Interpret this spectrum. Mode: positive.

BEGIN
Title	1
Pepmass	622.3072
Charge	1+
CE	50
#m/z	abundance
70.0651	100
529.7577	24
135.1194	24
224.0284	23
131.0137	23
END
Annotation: Small ions: 70.0651 C4H8N+. Possible markers: 70.0651 (proline immonium). Formula candidates: C36H43F3N3OS+, score 0.16. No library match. Elutes at 436 s.

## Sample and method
Organism or sample type: Escherichia coli
Instrument: Thermo Orbitrap Exploris 240
Run details: strain: clinical isolate; time: 4 h; treatment: untreated growth control; material: culture supernatant
Dataset: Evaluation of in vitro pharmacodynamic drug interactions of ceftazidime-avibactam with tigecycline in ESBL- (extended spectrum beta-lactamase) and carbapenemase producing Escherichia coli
